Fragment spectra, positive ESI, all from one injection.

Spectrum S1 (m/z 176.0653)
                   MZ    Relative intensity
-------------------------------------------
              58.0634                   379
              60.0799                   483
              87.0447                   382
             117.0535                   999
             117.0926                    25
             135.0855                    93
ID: By mass alone: 117.0535 C5H9O3+. tR 18.6 min.

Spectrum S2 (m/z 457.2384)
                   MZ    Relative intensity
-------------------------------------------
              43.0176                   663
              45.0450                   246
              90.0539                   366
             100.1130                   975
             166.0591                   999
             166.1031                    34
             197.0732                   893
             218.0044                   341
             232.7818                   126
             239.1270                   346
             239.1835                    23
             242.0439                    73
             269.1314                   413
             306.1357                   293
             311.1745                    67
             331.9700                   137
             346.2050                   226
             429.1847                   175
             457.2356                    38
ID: By mass alone: 90.0539 C3H8NO2+, 43.0176 C2H3O+. tR 22.3 min.

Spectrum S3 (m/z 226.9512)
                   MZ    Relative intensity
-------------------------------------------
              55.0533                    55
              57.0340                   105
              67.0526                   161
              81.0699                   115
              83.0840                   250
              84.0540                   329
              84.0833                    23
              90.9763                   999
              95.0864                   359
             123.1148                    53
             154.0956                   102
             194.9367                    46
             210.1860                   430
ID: Unassigned. tR 19.2 min.

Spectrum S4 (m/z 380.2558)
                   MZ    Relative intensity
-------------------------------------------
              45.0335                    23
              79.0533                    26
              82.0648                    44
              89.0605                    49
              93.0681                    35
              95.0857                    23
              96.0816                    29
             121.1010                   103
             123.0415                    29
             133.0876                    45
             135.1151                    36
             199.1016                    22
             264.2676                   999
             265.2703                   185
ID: Ion formula C18H39NO5P+; adduct and structure open. tR 23.0 min.

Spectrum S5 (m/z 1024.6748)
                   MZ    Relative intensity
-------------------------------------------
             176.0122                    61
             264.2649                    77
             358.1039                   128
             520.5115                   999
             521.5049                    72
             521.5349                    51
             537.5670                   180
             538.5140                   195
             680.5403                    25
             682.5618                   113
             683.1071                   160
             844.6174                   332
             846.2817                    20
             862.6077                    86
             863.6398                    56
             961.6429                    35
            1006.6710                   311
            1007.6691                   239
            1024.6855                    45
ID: Ion formula C52H98NO18+; adduct and structure open. Much of the strong signal is not assigned to this ion. tR 22.7 min.

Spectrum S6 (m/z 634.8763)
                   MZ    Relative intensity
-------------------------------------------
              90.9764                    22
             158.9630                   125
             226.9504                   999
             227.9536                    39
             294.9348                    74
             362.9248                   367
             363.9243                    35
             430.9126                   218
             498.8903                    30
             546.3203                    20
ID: Reads as inorganic or metal-containing ion. tR 18.9 min.

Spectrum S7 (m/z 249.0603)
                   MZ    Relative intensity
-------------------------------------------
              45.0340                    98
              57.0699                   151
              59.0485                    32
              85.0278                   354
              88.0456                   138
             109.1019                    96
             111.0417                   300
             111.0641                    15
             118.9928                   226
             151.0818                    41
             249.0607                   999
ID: By mass alone: 85.0278 C4H5O2+, 59.0485 C3H7O+, 57.0699 C4H9+, 45.0340 C2H5O+. tR 20.0 min.

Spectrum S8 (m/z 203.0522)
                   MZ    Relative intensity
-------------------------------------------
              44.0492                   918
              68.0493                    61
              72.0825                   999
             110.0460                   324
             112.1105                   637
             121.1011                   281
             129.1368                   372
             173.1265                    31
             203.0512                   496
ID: By mass alone: 68.0493 C4H6N+, 44.0492 C2H6N+. tR 20.5 min.

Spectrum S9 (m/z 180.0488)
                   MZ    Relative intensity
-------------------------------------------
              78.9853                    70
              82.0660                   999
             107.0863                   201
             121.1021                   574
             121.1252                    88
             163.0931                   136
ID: By mass alone: 82.0660 C5H8N+. tR 22.0 min.

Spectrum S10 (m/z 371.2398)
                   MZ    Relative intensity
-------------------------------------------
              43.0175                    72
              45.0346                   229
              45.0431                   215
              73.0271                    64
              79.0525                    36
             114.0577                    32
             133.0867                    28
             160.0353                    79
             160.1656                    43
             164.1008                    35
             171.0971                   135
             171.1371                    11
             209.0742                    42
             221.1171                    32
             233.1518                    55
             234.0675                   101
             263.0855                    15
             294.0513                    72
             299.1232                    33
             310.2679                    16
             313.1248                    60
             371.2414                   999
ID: By mass alone: 133.0867 C6H13O3+, 43.0175 C2H3O+. tR 23.0 min.

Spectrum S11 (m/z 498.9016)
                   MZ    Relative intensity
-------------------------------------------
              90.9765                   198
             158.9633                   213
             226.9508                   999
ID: Reads as inorganic or metal-containing ion. tR 18.9 min.

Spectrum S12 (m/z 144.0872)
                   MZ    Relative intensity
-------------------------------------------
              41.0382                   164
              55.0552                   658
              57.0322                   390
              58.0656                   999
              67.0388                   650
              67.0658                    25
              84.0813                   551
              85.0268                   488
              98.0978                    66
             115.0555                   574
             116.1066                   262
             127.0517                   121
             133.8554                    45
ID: Unknown. tR 20.8 min.

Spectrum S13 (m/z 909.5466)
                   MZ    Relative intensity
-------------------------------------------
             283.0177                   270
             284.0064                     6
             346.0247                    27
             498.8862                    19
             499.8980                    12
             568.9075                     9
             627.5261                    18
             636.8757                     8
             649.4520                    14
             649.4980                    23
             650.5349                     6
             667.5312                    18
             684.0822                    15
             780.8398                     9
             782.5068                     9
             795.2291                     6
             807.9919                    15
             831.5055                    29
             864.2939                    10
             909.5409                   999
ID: Likely formula C47H83O13P ([M+Na]+, ion C47H83NaO13P+). tR 18.6 min.
Assigned peaks: 909.5409 C47H83NaO13P+ (precursor); 831.5055 C43H76O13P+ loss of C4H7Na; 283.0177 C6H13NaO9P+

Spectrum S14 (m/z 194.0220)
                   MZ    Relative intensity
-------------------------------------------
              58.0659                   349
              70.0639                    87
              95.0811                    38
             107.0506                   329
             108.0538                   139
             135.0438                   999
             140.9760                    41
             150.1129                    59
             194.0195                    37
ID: By mass alone: 58.0659 C3H8N+. tR 23.2 min.

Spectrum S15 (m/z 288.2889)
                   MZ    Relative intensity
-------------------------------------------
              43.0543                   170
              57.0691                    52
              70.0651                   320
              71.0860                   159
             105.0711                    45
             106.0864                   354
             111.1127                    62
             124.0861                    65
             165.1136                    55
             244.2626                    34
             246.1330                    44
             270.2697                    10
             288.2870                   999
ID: Formula candidates: C17H38NO2+, score 0.75. Under C17H38NO2+: main product ions: 244.2626 C15H34NO+, 106.0864 C4H12NO2+, 71.0860 C5H11+, 70.0651 C4H8N+, 57.0691 C4H9+, 43.0543 C3H7+. tR 21.2 min.

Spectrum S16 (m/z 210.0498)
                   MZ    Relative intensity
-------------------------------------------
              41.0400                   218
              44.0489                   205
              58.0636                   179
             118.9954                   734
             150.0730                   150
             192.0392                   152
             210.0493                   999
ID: Neutral losses: H2O to 192.0392. By mass alone: 44.0489 C2H6N+. Formula candidates: C8H8N3O4+, score 0.41. tR 19.4 min.

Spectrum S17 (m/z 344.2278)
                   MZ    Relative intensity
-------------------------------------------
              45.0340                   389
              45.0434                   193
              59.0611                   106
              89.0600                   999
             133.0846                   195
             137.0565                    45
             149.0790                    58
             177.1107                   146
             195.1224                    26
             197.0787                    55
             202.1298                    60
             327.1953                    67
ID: By mass alone: 89.0600 C4H9O2+, 59.0611 C2H7N2+, 45.0340 C2H5O+. Formula candidates: C15H30N5O4+, score 0.16. tR 22.0 min.

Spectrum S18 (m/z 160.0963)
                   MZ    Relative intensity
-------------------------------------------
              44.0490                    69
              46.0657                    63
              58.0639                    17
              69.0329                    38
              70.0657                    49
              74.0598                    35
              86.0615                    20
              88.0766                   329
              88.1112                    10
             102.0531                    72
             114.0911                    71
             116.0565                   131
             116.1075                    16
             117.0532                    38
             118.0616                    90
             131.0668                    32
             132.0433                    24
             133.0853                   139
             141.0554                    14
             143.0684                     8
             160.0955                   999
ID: Ion formula C7H14NO3+; adduct and structure open. tR 20.6 min.

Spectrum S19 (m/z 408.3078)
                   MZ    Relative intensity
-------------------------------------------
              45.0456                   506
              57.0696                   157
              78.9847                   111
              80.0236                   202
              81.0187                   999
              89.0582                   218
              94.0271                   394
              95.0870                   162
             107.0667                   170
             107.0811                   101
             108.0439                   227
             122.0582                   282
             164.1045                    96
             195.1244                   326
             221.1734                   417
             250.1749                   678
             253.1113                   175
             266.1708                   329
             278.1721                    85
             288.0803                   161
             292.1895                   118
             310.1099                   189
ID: By mass alone: 107.0811 C3H11N2O2+, 80.0236 C3H2N3+, 57.0696 C4H9+. tR 19.5 min.

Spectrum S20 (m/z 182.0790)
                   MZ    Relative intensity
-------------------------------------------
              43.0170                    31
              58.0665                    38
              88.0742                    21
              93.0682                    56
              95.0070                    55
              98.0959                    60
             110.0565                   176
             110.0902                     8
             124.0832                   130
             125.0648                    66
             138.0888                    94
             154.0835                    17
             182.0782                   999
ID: Ion formula C7H13NNaO3+; adduct and structure open. This ion alone may not settle the call. tR 20.0 min.

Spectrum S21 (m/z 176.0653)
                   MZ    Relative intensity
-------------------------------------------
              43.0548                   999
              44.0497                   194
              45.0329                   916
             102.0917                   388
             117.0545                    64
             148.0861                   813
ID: By mass alone: 45.0329 C2H5O+, 44.0497 C2H6N+. tR 19.2 min.

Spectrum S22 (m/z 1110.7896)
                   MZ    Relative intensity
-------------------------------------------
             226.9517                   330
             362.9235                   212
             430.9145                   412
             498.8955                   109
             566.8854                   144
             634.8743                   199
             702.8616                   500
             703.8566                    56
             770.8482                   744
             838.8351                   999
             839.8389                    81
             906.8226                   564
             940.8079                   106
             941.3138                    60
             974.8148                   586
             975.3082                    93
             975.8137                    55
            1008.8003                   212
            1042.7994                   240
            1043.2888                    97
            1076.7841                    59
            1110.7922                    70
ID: Likely salt cluster ion: C16H12O28F6Na15+. tR 18.5 min.

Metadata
Organism or sample type: Homo sapiens
Instrument: 6545 Q-TOF LC/MS
Study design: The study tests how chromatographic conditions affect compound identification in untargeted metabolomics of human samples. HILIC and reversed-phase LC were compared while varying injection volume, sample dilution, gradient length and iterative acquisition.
Dose: 5 uL injection
Study: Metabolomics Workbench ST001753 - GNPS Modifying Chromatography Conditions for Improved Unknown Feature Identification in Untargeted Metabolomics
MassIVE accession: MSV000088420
